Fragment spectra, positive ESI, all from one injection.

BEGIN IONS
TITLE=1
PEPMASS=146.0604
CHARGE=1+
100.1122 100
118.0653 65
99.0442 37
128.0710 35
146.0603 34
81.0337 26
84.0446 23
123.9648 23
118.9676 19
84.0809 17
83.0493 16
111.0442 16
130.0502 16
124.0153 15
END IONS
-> Composition C9H8NO+; not identified further. Some main peaks are unassigned, so the spectrum may be mixed. RT 173 s.

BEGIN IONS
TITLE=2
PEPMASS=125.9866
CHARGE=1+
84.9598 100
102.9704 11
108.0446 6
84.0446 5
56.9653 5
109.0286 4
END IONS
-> Reads as calcium adduct ion (CaC3H4NO2+). Estimated probability 0.65. RT 176 s.

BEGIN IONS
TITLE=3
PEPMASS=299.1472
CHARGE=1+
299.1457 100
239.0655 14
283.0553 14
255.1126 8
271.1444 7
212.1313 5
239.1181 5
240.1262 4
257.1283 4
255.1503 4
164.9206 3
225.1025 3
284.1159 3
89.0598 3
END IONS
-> Ion formula probably C13H24NaO6+. Another ion of the same compound would help confirm this. RT 170 s.

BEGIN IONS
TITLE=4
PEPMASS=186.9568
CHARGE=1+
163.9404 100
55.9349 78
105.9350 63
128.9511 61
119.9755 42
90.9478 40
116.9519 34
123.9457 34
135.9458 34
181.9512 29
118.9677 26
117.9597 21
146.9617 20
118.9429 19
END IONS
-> Likely inorganic or metal-containing ion. Estimated probability 0.80. RT 176 s.

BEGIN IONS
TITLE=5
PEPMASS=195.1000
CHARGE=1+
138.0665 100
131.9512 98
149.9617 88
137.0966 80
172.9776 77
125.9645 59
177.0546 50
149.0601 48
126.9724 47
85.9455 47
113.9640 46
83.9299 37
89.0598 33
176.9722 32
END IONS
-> Ion formula probably C9H16NaO3+. The call may need more than this one scan. RT 182 s.

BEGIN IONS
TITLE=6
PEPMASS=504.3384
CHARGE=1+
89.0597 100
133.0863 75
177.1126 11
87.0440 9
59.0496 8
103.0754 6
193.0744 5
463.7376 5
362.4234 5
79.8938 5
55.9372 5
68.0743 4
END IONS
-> [M+NH4]+ of C22H46O11; best candidate, uncertain: CCOCCOCCOCCOCCOCCOCCOCCOCCOCCOCCO. Class: Organooxygen compounds. Estimated probability 0.61. RT 171 s.
Candidates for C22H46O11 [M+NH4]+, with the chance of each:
CCOCCOCCOCCOCCOCCOCCOCCOCCOCCOCCO, p=0.61
OCCOCCOCCOCCOCCCCOCCOCCOCCOCCOCCO, p=0.03
other, p=0.36
Annotated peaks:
59.0496 = C3H7O+
87.0440 = C4H7O2+
89.0597 = C4H9O2+
103.0754 = C5H11O2+
133.0863 = C6H13O3+
177.1126 = C8H17O4+

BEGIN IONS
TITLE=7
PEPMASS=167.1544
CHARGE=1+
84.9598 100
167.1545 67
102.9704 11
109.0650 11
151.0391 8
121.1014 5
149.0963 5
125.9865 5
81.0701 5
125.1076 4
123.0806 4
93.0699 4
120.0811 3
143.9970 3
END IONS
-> Ion formula probably C10H19N2+. The call may need more than this one scan. Some main peaks are unassigned, so the spectrum may be mixed. RT 167 s.

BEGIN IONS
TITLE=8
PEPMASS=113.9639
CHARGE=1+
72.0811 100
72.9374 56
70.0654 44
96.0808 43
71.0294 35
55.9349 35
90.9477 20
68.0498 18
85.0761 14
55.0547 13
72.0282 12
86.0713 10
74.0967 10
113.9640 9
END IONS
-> Reads as iron adduct ion (FeC2H4NO+). This scan alone may not settle the call. Estimated probability 0.95. RT 171 s.

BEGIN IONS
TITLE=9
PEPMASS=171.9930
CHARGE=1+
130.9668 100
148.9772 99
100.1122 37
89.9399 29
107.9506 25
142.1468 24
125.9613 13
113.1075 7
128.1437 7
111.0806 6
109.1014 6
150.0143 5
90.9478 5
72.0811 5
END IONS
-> Likely inorganic or metal-containing ion. Estimated probability 0.80. RT 158 s.

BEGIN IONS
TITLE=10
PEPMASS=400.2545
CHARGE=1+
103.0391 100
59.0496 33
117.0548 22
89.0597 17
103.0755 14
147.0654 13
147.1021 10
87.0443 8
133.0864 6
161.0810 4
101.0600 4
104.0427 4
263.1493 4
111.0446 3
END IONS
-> Tentatively CCOC(=O)COCCOCCOCCOCCOCCOCCOC or a related isomer (C17H34O9, [M+NH4]+). Class: Carboxylic acids and derivatives. Estimated probability 0.51. RT 172 s.
Candidates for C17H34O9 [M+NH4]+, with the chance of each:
CCOCCOCCOCCOCCOCCOCCOCC(=O)OC, p=0.14
CCOC(=O)COCCOCCOCCOCCOCCOCCOC, p=0.12
other, p=0.74
Annotated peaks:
59.0496 = C3H7O+
87.0443 = C4H7O2+
89.0597 = C4H9O2+
101.0600 = C5H9O2+
103.0391 = C4H7O3+
103.0755 = C5H11O2+
117.0548 = C5H9O3+
133.0864 = C6H13O3+
147.0654 = C6H11O4+
147.1021 = C7H15O3+
161.0810 = C7H13O4+

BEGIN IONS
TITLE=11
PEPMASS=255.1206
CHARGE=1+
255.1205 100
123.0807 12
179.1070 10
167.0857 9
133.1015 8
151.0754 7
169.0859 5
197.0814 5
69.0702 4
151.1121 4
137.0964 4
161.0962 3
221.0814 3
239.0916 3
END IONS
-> Tentatively 8-(3-hydroxypropoxy)-8-oxooctanoic acid, O=C(O)CCCCCCC(=O)OCCCO or a related isomer (C11H20O5, [M+Na]+). Another ion of the same compound would help confirm this. Estimated probability 0.52. RT 179 s.
Annotated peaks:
69.0702 = C5H9+
123.0807 = C8H11O+
133.1015 = C10H13+
137.0964 = C9H13O+
151.0754 = C9H11O2+
151.1121 = C10H15O+
161.0962 = C11H13O+
169.0859 = C9H13O3+
179.1070 = C11H15O2+
255.1205 = C11H20NaO5+ precursor

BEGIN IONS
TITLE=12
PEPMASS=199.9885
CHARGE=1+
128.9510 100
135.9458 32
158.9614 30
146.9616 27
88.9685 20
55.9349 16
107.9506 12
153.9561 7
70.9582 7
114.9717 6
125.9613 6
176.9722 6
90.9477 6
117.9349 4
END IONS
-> Likely inorganic or metal-containing ion. Estimated probability 0.80. RT 169 s.

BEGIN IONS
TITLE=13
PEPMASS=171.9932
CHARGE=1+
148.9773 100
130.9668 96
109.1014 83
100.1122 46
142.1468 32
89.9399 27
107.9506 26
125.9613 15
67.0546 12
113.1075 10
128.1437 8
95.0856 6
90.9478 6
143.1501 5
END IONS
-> Likely inorganic or metal-containing ion. Estimated probability 0.80. RT 178 s.

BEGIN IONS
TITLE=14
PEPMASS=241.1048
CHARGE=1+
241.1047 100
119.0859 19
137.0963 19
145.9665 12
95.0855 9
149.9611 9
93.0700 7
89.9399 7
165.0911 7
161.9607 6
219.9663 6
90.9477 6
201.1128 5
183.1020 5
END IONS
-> Tentatively 4-hydroxydecanedioic acid, O=C(O)CCCCCC(O)CCC(=O)O or a related isomer (C10H18O5, [M+Na]+). Class: Hydroxy acids and derivatives. Another ion of the same compound would help confirm this. Estimated probability 0.64. RT 166 s.
Annotated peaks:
93.0700 = C7H9+
95.0855 = C7H11+
119.0859 = C9H11+
137.0963 = C9H13O+
165.0911 = C10H13O2+
183.1020 = C10H15O3+
201.1128 = C10H17O4+
241.1047 = C10H18NaO5+ precursor

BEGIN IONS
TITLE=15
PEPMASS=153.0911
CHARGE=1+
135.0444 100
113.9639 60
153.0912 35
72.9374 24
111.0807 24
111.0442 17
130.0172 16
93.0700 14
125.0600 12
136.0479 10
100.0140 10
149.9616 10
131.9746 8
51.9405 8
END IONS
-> Ion formula probably C9H13O2+. Some main peaks are unassigned, so the spectrum may be mixed. RT 160 s.

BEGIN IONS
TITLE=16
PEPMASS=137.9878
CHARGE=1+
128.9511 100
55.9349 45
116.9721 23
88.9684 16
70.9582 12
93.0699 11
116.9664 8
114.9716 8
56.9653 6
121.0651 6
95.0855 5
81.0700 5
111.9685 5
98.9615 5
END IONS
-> Likely inorganic or metal-containing ion. Estimated probability 0.80. RT 156 s.

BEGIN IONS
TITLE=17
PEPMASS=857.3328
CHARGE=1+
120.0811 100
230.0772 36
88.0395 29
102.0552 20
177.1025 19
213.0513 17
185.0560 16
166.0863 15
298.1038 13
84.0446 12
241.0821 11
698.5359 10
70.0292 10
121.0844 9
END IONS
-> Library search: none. No formula scored well. By mass alone: 120.0811 C8H10N+, 102.0552 C4H8NO2+, 88.0395 C3H6NO2+, 84.0446 C4H6NO+, 70.0292 C3H4NO+. RT 178 s.

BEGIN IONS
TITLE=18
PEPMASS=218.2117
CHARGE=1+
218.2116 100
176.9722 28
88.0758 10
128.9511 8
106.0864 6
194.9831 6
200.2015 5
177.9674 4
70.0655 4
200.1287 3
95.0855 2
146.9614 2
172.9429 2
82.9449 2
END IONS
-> Composition C12H28NO2+; not identified further. RT 182 s.

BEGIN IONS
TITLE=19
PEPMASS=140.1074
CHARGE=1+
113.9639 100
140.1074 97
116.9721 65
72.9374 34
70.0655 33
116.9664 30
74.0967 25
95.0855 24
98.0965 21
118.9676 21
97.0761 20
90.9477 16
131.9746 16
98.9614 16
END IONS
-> Ion formula probably C8H14NO+. RT 165 s.

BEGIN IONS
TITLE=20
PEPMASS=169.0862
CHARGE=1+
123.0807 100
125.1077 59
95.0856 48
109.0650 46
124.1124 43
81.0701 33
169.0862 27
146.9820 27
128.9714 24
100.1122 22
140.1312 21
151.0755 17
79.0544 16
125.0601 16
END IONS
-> Likely formula C9H12O3 ([M+H]+, ion C9H13O3+). Estimated probability 0.88. RT 180 s.
Annotated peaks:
79.0544 = C6H7+
81.0701 = C6H9+
95.0856 = C7H11+
109.0650 = C7H9O+
123.0807 = C8H11O+
125.0601 = C7H9O2+
151.0755 = C9H11O2+
169.0862 = C9H13O3+ precursor

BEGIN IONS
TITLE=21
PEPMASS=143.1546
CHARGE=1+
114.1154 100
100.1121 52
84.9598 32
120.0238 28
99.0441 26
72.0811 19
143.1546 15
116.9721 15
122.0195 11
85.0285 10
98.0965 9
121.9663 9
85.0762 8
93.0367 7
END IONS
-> Likely formula C8H18N2 ([M+H]+, ion C8H19N2+). Estimated probability 0.84. RT 155 s.
Annotated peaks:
72.0811 = C4H10N+
85.0762 = C4H9N2+
98.0965 = C6H12N+
100.1121 = C6H14N+
143.1546 = C8H19N2+ precursor

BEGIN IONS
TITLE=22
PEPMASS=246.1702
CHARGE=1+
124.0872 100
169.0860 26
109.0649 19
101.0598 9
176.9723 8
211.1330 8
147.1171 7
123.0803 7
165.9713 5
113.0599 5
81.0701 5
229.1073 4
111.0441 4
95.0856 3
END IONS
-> Likely formula C12H20O4 ([M+NH4]+, ion C12H24NO4+). RT 167 s.

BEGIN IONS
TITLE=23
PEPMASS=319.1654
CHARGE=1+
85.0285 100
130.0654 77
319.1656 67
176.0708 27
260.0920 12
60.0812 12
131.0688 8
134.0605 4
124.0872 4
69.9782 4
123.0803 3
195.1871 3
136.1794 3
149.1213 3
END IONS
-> [M+H]+ of C17H22N2O4; best candidate, uncertain: C[N+](C)(C)CC(CC(=O)[O-])OC(=O)Cc1c[nH]c2ccccc12. Class: Indoles and derivatives. Estimated probability 0.61. RT 153 s.
Candidates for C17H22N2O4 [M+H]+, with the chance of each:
C[N+](C)(C)CC(CC(=O)[O-])OC(=O)Cc1c[nH]c2ccccc12, p=0.61
other, p=0.39
Annotated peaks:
60.0812 = C3H10N+
85.0285 = C4H5O2+
130.0654 = C9H8N+
176.0708 = C10H10NO2+
260.0920 = C14H14NO4+
319.1656 = C17H23N2O4+ precursor

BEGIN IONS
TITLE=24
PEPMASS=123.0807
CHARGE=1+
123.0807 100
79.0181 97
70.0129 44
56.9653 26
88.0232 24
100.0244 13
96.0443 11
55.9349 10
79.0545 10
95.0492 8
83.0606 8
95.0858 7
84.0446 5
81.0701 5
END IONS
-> Likely formula C8H10O ([M+H]+, ion C8H11O+). RT 175 s.

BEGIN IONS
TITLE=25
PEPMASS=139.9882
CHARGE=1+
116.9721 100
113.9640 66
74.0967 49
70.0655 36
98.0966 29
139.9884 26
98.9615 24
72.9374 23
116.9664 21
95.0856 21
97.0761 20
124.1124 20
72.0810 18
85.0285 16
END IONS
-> Likely inorganic or metal-containing ion. Estimated probability 0.80. RT 179 s.

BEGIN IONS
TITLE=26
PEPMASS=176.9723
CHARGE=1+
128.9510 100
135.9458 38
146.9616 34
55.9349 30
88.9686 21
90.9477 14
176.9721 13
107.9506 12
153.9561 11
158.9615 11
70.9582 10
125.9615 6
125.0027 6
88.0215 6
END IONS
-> Likely inorganic or metal-containing ion. Estimated probability 0.80. RT 173 s.

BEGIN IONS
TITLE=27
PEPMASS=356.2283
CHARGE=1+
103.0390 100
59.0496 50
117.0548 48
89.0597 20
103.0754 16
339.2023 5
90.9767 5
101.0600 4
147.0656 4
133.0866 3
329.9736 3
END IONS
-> Tentatively CCOC(=O)COCCOCCOCCOCCOCCOC or a related isomer (C15H30O8, [M+NH4]+). Class: Carboxylic acids and derivatives. Estimated probability 0.51. RT 166 s.
Candidates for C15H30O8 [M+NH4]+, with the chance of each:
CCOCCOCCOCCOCCOCCOCC(=O)OC, p=0.06
CCOC(=O)COCCOCCOCCOCCOCCOC, p=0.06
other, p=0.88
Annotated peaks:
59.0496 = C3H7O+
89.0597 = C4H9O2+
103.0390 = C4H7O3+
103.0754 = C5H11O2+
117.0548 = C5H9O3+
339.2023 = C15H31O8+

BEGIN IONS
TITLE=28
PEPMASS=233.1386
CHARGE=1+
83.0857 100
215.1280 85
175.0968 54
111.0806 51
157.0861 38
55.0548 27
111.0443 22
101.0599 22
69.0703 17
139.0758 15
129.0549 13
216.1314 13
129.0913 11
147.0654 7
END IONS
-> Tentatively 8-(3-hydroxypropoxy)-8-oxooctanoic acid, O=C(O)CCCCCCC(=O)OCCCO or a related isomer (C11H20O5, [M+H]+). Estimated probability 0.52. RT 179 s.
Candidates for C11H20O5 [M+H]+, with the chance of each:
8-(3-hydroxypropoxy)-8-oxooctanoic acid, O=C(O)CCCCCCC(=O)OCCCO, p=0.38
CC(O)COC(=O)CCCCCCC(=O)O (in silico), p=0.04
other, p=0.58
Annotated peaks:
55.0548 = C4H7+
69.0703 = C5H9+
83.0857 = C6H11+
101.0599 = C5H9O2+
111.0443 = C6H7O2+
111.0806 = C7H11O+
129.0549 = C6H9O3+
129.0913 = C7H13O2+
139.0758 = C8H11O2+
147.0654 = C6H11O4+
157.0861 = C8H13O3+
175.0968 = C8H15O4+
215.1280 = C11H19O4+

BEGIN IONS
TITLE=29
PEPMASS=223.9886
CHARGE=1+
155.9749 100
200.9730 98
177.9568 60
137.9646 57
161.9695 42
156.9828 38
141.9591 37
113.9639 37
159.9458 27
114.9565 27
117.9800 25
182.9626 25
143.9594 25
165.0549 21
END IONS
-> Likely inorganic or metal-containing ion. Estimated probability 0.80. RT 176 s.

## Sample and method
Source: Homo sapiens
Acquired on: Q Exactive
Study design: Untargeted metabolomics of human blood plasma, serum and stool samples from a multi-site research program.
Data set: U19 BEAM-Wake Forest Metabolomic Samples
